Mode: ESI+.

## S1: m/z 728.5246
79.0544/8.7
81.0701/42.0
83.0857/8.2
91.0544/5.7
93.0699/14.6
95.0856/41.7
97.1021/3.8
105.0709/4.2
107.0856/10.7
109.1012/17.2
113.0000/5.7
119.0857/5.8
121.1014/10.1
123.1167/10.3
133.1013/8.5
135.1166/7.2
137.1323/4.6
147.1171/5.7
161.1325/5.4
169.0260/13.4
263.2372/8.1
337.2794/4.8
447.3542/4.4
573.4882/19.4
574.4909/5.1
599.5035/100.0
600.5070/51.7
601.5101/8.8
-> Likely CCCCCC=CCC=CCCCCCCCC(=O)OCC(COP(=O)(O)OC)OC(=O)CCCCCCCC=CCC=CCCCCC or a close isomer (C40H71O8P, [M+NH4]+). (p = 0.72). Eluted at 386 s.
Candidates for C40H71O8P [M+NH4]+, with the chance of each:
CCCCCC=CCC=CCCCCCCCC(=O)OCC(COP(=O)(O)OC)OC(=O)CCCCCCCC=CCC=CCCCCC: 72%
CCC=CCC=CCC=CCCCCCCCCCC(=O)OC(COC(=O)CCCCCCCC=CCCCCCC)COP(=O)(O)OC: 3%
not listed: 25%
Assigned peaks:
599.5035: C39H67O4+ (CH8NO4P lost)
573.4882: C37H65O4+ (C3H10NO4P lost)
263.2372: C18H31O+
169.0260: C4H10O5P+
161.1325: C12H17+
147.1171: C11H15+
137.1323: C10H17+
135.1166: C10H15+
133.1013: C10H13+
123.1167: C9H15+
121.1014: C9H13+
119.0857: C9H11+
113.0000: CH6O4P+
109.1012: C8H13+
107.0856: C8H11+
105.0709: C8H9+
95.0856: C7H11+
93.0699: C7H9+
91.0544: C7H7+
83.0857: C6H11+
81.0701: C6H9+
79.0544: C6H7+

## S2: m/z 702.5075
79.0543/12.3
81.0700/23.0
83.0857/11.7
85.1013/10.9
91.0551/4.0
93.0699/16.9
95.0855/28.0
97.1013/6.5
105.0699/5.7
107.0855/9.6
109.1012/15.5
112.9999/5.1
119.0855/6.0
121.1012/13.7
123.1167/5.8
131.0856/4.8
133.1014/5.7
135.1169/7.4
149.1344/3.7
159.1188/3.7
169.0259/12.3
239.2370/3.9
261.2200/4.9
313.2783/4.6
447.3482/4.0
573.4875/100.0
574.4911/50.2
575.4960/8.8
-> Tentative composition C38H73NO8P+. (p = 0.68). Eluted at 390 s.
Assigned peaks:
573.4875: C37H65O4+ (CH8NO4P lost)
447.3482: C28H47O4+
261.2200: C18H29O+
169.0259: C4H10O5P+
135.1169: C10H15+
133.1014: C10H13+
131.0856: C10H11+
123.1167: C9H15+
121.1012: C9H13+
119.0855: C9H11+
112.9999: CH6O4P+
109.1012: C8H13+
107.0855: C8H11+
105.0699: C8H9+
97.1013: C7H13+
95.0855: C7H11+
93.0699: C7H9+
91.0551: C7H7+
85.1013: C6H13+
83.0857: C6H11+
81.0700: C6H9+
79.0543: C6H7+

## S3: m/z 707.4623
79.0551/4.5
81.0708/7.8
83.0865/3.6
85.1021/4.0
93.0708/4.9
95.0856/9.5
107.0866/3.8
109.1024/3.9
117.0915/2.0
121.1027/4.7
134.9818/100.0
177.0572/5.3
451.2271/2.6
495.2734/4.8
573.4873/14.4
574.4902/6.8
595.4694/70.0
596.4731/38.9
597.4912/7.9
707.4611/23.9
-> Tentative composition C38H69NaO8P+. A better scan would help confirm this. (p = 0.79). Eluted at 401 s.
Candidates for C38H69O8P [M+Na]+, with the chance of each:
CCC=CCC=CCC=CCCCCCCCC(=O)OC(COC(=O)CCCCCCCCCCCCCCC)COP(=O)(O)OC: 12%
CCCC=CCC=CCCCCCCCC(=O)OC(COC(=O)CCCCCCCC=CCCCCCCCC)COP(=O)(O)OC: 4%
CCC=CCC=CCC=CCCCCCCCCCC(=O)OC(COC(=O)CCCCCCCCCCCCC)COP(=O)(O)OC: 4%
not listed: 80%
Assigned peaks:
707.4611: C38H69NaO8P+ (precursor)
134.9818: CH5NaO4P+
95.0856: C7H11+
93.0708: C7H9+
85.1021: C6H13+
81.0708: C6H9+
79.0551: C6H7+

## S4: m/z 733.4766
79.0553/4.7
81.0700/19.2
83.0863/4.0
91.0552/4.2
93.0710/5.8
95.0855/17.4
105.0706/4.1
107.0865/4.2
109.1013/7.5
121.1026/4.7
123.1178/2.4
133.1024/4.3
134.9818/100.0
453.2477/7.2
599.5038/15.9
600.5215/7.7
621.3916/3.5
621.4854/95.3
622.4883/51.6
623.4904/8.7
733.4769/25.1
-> Tentatively CCCCCC=CCC=CCCCCCCCC(=O)OCC(COP(=O)(O)OC)OC(=O)CCCCCCCC=CCC=CCCCCC or a related isomer (C40H71O8P, [M+Na]+). (p = 0.61). Eluted at 400 s.
Candidates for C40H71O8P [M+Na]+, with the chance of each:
CCCCCC=CCC=CCCCCCCCC(=O)OCC(COP(=O)(O)OC)OC(=O)CCCCCCCC=CCC=CCCCCC: 61%
CCC=CCC=CCC=CCCCCCCCCCC(=O)OC(COC(=O)CCCCCCCC=CCCCCCC)COP(=O)(O)OC: 4%
not listed: 35%
Assigned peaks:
733.4769: C40H71NaO8P+ (precursor)
134.9818: CH5NaO4P+
109.1013: C8H13+
107.0865: C8H11+
105.0706: C8H9+
95.0855: C7H11+
91.0552: C7H7+
83.0863: C6H11+
81.0700: C6H9+
79.0553: C6H7+

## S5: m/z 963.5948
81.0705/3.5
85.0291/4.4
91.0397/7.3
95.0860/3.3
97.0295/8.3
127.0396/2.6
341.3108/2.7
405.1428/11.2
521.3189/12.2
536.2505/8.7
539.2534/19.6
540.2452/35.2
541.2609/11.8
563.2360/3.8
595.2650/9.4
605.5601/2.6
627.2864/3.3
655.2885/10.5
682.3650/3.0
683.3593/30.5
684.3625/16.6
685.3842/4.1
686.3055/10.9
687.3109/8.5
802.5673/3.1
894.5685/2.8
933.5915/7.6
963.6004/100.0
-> Fragments with one fitting formula: 127.0396 C6H7O3+, 95.0860 C7H11+, 91.0397 C3H7O3+, 85.0291 C4H5O2+, 81.0705 C6H9+. Eluted at 398 s.

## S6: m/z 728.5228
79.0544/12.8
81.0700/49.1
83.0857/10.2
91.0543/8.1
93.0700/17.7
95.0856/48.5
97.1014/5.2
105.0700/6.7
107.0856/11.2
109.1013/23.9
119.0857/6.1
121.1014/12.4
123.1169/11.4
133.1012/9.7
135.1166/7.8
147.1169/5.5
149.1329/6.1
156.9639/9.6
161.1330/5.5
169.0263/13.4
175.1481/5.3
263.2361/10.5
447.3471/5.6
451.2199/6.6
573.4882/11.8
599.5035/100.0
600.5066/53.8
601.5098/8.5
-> Likely CCCCCC=CCC=CCCCCCCCC(=O)OCC(COP(=O)(O)OC)OC(=O)CCCCCCCC=CCC=CCCCCC or a close isomer (C40H71O8P, [M+NH4]+). (p = 0.72). Eluted at 398 s.
Candidates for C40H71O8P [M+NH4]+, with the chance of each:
CCCCCC=CCC=CCCCCCCCC(=O)OCC(COP(=O)(O)OC)OC(=O)CCCCCCCC=CCC=CCCCCC: 72%
CCC=CCC=CCC=CCCCCCCCCCC(=O)OC(COC(=O)CCCCCCCC=CCCCCCC)COP(=O)(O)OC: 3%
not listed: 25%
Assigned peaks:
599.5035: C39H67O4+ (CH8NO4P lost)
573.4882: C37H65O4+ (C3H10NO4P lost)
447.3471: C28H47O4+
263.2361: C18H31O+
175.1481: C13H19+
169.0263: C4H10O5P+
161.1330: C12H17+
149.1329: C11H17+
147.1169: C11H15+
135.1166: C10H15+
133.1012: C10H13+
123.1169: C9H15+
121.1014: C9H13+
119.0857: C9H11+
109.1013: C8H13+
107.0856: C8H11+
105.0700: C8H9+
97.1014: C7H13+
95.0856: C7H11+
93.0700: C7H9+
91.0543: C7H7+
83.0857: C6H11+
81.0700: C6H9+
79.0544: C6H7+

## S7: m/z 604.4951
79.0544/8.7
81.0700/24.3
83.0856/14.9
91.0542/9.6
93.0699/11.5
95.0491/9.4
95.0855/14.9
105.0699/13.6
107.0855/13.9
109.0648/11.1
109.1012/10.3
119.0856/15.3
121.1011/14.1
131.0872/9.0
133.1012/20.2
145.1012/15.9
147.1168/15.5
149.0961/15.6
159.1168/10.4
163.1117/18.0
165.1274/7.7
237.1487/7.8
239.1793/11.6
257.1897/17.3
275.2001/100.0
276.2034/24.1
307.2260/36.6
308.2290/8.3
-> Tentative composition C37H66NO5+. A better scan would help confirm this. (p = 0.73). Eluted at 401 s.
Assigned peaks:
307.2260: C19H31O3+
275.2001: C18H27O2+
257.1897: C18H25O+
239.1793: C18H23+
237.1487: C14H21O3+
165.1274: C11H17O+
163.1117: C11H15O+
159.1168: C12H15+
149.0961: C10H13O+
147.1168: C11H15+
145.1012: C11H13+
133.1012: C10H13+
121.1011: C9H13+
119.0856: C9H11+
109.1012: C8H13+
109.0648: C7H9O+
107.0855: C8H11+
105.0699: C8H9+
95.0855: C7H11+
95.0491: C6H7O+
93.0699: C7H9+
91.0542: C7H7+
83.0856: C6H11+
81.0700: C6H9+
79.0544: C6H7+

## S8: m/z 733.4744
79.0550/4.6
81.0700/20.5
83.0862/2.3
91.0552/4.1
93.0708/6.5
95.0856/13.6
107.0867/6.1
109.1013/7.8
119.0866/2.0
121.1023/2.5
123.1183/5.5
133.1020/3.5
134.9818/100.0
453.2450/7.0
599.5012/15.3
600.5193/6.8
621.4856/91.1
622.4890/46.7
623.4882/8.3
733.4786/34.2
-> Tentatively CCCCCC=CCC=CCCCCCCCC(=O)OCC(COP(=O)(O)OC)OC(=O)CCCCCCCC=CCC=CCCCCC or a related isomer (C40H71O8P, [M+Na]+). (p = 0.61). Eluted at 388 s.
Candidates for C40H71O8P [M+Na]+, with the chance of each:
CCCCCC=CCC=CCCCCCCCC(=O)OCC(COP(=O)(O)OC)OC(=O)CCCCCCCC=CCC=CCCCCC: 61%
CCC=CCC=CCC=CCCCCCCCCCC(=O)OC(COC(=O)CCCCCCCC=CCCCCCC)COP(=O)(O)OC: 4%
not listed: 35%
Assigned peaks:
733.4786: C40H71NaO8P+ (precursor)
134.9818: CH5NaO4P+
109.1013: C8H13+
95.0856: C7H11+
93.0708: C7H9+
91.0552: C7H7+
81.0700: C6H9+
79.0550: C6H7+

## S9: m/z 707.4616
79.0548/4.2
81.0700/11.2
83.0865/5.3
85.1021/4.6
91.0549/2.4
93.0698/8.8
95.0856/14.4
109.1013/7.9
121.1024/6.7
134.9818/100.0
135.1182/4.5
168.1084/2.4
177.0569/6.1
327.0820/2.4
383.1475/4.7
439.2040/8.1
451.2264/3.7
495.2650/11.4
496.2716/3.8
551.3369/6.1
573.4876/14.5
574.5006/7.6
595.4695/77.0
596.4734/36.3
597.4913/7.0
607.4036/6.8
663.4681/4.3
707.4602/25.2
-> Tentative composition C38H69NaO8P+. A better scan would help confirm this. (p = 0.79). Eluted at 388 s.
Candidates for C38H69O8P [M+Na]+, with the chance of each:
CCC=CCC=CCC=CCCCCCCCC(=O)OC(COC(=O)CCCCCCCCCCCCCCC)COP(=O)(O)OC: 12%
CCCC=CCC=CCCCCCCCC(=O)OC(COC(=O)CCCCCCCC=CCCCCCCCC)COP(=O)(O)OC: 4%
CCC=CCC=CCC=CCCCCCCCCCC(=O)OC(COC(=O)CCCCCCCCCCCCC)COP(=O)(O)OC: 4%
not listed: 80%
Assigned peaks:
707.4602: C38H69NaO8P+ (precursor)
134.9818: CH5NaO4P+
109.1013: C8H13+
95.0856: C7H11+
93.0698: C7H9+
85.1021: C6H13+
83.0865: C6H11+
81.0700: C6H9+
79.0548: C6H7+

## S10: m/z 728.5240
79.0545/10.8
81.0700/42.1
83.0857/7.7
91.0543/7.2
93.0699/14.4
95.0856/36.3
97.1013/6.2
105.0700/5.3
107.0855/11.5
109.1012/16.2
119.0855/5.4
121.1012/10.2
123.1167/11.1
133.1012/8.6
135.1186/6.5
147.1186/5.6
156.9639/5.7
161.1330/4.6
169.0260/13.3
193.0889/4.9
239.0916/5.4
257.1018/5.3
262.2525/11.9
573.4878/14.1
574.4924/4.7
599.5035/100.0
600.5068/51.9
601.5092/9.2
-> Likely CCCCCC=CCC=CCCCCCCCC(=O)OCC(COP(=O)(O)OC)OC(=O)CCCCCCCC=CCC=CCCCCC or a close isomer (C40H71O8P, [M+NH4]+). (p = 0.71). Eluted at 392 s.
Candidates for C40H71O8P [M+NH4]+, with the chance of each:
CCCCCC=CCC=CCCCCCCCC(=O)OCC(COP(=O)(O)OC)OC(=O)CCCCCCCC=CCC=CCCCCC: 71%
CCC=CCC=CCC=CCCCCCCCCCC(=O)OC(COC(=O)CCCCCCCC=CCCCCCC)COP(=O)(O)OC: 3%
not listed: 26%
Assigned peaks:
599.5035: C39H67O4+ (CH8NO4P lost)
573.4878: C37H65O4+ (C3H10NO4P lost)
262.2525: C18H32N+
239.0916: C12H15O5+
169.0260: C4H10O5P+
161.1330: C12H17+
133.1012: C10H13+
123.1167: C9H15+
121.1012: C9H13+
119.0855: C9H11+
109.1012: C8H13+
107.0855: C8H11+
105.0700: C8H9+
97.1013: C7H13+
95.0856: C7H11+
93.0699: C7H9+
91.0543: C7H7+
83.0857: C6H11+
81.0700: C6H9+
79.0545: C6H7+

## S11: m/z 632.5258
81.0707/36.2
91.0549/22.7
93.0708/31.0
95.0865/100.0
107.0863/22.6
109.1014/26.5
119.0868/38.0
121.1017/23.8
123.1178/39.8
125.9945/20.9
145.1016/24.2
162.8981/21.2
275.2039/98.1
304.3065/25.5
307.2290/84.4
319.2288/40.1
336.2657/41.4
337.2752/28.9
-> Tentative composition C39H70NO5+. (p = 0.72). Eluted at 401 s.
Assigned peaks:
337.2752: C21H37O3+
336.2657: C21H36O3+•
307.2290: C22H29N+•
145.1016: C11H13+
123.1178: C9H15+
121.1017: C9H13+
109.1014: C8H13+
107.0863: C8H11+
95.0865: C7H11+
93.0708: C7H9+
91.0549: C7H7+
81.0707: C6H9+

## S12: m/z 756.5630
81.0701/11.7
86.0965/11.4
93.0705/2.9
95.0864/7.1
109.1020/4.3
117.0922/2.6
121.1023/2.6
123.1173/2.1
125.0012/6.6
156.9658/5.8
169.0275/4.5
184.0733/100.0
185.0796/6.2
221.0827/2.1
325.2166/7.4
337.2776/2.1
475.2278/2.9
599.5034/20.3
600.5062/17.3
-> Fragments with one fitting formula: 95.0864 C7H11+, 86.0965 C5H12N+, 81.0701 C6H9+. Eluted at 392 s.

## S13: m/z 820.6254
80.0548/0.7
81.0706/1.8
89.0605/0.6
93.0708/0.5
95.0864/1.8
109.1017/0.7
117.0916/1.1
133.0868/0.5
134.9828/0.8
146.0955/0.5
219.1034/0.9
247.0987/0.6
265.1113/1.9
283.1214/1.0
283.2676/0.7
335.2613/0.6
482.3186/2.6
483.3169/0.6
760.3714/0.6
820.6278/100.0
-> Fragments with one fitting formula: 133.0868 C6H13O3+, 117.0916 C6H13O2+, 109.1017 C8H13+, 95.0864 C7H11+, 93.0708 C7H9+, 89.0605 C4H9O2+, 81.0706 C6H9+. Possible markers: 133.0868 (polyethylene glycol unit), 89.0605 (polyethylene glycol unit). Eluted at 390 s.

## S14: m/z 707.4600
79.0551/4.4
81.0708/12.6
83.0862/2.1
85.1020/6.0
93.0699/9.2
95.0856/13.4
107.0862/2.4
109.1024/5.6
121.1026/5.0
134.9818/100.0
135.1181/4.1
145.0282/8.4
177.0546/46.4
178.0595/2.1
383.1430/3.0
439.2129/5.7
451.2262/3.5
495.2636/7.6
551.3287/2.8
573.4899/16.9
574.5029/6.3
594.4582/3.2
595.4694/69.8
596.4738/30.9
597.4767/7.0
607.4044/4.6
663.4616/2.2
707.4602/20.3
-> Tentative composition C38H69NaO8P+. A better scan would help confirm this. (p = 0.74). Eluted at 394 s.
Candidates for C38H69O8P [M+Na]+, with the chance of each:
CCC=CCC=CCC=CCCCCCCCC(=O)OC(COC(=O)CCCCCCCCCCCCCCC)COP(=O)(O)OC: 11%
CCCC=CCC=CCCCCCCCC(=O)OC(COC(=O)CCCCCCCC=CCCCCCCCC)COP(=O)(O)OC: 4%
CCC=CCC=CCC=CCCCCCCCCCC(=O)OC(COC(=O)CCCCCCCCCCCCC)COP(=O)(O)OC: 4%
not listed: 81%
Assigned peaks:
707.4602: C38H69NaO8P+ (precursor)
573.4899: C37H65O4+ (CH4NaO4P lost)
177.0546: C10H9O3+
145.0282: C9H5O2+
134.9818: CH5NaO4P+
95.0856: C7H11+
93.0699: C7H9+
85.1020: C6H13+
81.0708: C6H9+
79.0551: C6H7+

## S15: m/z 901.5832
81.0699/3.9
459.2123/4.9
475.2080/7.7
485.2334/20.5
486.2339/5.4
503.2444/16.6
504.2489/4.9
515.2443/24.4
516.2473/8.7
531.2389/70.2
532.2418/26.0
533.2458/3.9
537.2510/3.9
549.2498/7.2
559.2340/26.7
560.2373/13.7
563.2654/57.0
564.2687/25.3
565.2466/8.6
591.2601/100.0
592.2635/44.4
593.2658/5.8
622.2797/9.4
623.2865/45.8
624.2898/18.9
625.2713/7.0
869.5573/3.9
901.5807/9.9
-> Likely formula C56H76N4O6 ([M+H]+, ion C56H77N4O6+). (p = 0.74). Eluted at 389 s.
Candidates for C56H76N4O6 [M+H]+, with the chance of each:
C=CC1=C(C)C2=NC1=CC1=NC(=CC3=C(C)C4=C(O)C(OC)(C(=O)OC)C(=C5NC(=C2)C(C)C5CCC(=O)OCC=C(C)CCCC(C)CCCC(C)CCCC(C)C)C4=N3)C(CC)=C1C: 19%
not listed: 81%
Assigned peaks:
901.5807: C56H77N4O6+ (precursor)
623.2865: C36H39N4O6+
591.2601: C35H35N4O5+
565.2466: C33H33N4O5+
563.2654: C34H35N4O4+
559.2340: C34H31N4O4+
549.2498: C33H33N4O4+
531.2389: C33H31N4O3+
475.2080: C36H27O+
459.2123: C36H27+

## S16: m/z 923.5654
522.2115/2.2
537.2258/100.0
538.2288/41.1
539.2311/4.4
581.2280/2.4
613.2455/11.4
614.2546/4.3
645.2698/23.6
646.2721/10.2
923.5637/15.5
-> Tentative composition C56H76N4NaO6+. Another ion of the same compound would help confirm this. (p = 0.73). Eluted at 384 s.
Assigned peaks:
923.5637: C56H76N4NaO6+ (precursor)
613.2455: C35H34N4NaO5+

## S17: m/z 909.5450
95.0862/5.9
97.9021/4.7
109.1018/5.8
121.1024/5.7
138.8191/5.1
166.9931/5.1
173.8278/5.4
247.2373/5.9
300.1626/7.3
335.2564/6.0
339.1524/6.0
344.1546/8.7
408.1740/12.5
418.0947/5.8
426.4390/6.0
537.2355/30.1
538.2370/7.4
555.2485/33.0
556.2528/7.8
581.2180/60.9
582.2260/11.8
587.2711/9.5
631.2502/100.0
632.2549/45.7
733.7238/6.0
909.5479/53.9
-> Tentative composition C55H74N4NaO6+. Another ion of the same compound would help confirm this. (p = 0.59). Eluted at 384 s.
Assigned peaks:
909.5479: C55H74N4NaO6+ (precursor)
631.2502: C35H36N4NaO6+
582.2260: C36H33NNaO5+
581.2180: C34H30N4NaO4+
339.1524: C14H24N2NaO6+
247.2373: C13H31N2O2+
109.1018: C8H13+
95.0862: C7H11+

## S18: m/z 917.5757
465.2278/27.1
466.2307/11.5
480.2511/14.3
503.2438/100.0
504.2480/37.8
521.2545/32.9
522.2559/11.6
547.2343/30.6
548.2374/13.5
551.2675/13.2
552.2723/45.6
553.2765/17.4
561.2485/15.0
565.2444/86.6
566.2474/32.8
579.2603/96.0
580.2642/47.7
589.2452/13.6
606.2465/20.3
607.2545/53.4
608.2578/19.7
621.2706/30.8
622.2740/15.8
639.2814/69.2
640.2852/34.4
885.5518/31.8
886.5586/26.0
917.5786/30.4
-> Tentative composition C56H77N4O7+. (p = 0.54). Eluted at 397 s.
Candidates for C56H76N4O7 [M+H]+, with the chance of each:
C=Cc1c(C)c2cc3nc(c4c5nc(cc6[nH]c(cc1[nH]2)c(C)c6CC)C(C)=C5C(=O)OC4(OC)C(=O)OC)C(CCC(=O)OCC=C(C)CCCC(C)CCCC(C)CCCC(C)C)C3C: 26%
C=Cc1c2[nH]c(c1C)C=C1N=C(C(=C(O)C(=O)OC)C3=NC(=CC4=NC(=C2)C(C)=C4CC)C(C)=C3C(=O)OC)C(CCC(=O)OCC=C(C)CCCC(C)CCCC(C)CCCC(C)C)C1C: 4%
not listed: 70%
Assigned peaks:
917.5786: C56H77N4O7+ (precursor)
886.5586: C55H74N4O6+•
885.5518: C55H73N4O6+ (CH4O lost)
639.2814: C36H39N4O7+
621.2706: C36H37N4O6+
607.2545: C35H35N4O6+
606.2465: C37H36NO7+
589.2452: C35H33N4O5+
579.2603: C34H35N4O5+
565.2444: C33H33N4O5+
561.2485: C34H33N4O4+
551.2675: C33H35N4O4+
547.2343: C33H31N4O4+

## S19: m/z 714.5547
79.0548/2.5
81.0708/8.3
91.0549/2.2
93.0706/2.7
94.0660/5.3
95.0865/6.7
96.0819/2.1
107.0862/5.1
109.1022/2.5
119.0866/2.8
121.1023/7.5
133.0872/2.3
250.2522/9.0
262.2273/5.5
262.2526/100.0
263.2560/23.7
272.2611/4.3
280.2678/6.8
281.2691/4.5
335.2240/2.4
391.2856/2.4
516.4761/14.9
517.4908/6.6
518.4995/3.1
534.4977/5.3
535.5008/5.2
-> A weak lead: HexCer 34:2;O3, C40H75NO9, [M+H]+. (p = 0.64). Eluted at 386 s.
Assigned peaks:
516.4761: C34H62NO2+ (C6H14O7 lost)
262.2526: C18H32N+
250.2522: C17H32N+
107.0862: C8H11+
95.0865: C7H11+
94.0660: C6H8N+
81.0708: C6H9+

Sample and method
Sample origin: Zea mays with Bacillus subtilis
Mass spectrometer: Q-Exactive
Preparation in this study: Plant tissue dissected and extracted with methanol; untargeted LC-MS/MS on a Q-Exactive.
Treatment: Bacillus subtilis inoculation
Material: corn plant tissue
Extract: methanol
Project: Corn-Bacillus Interaction V
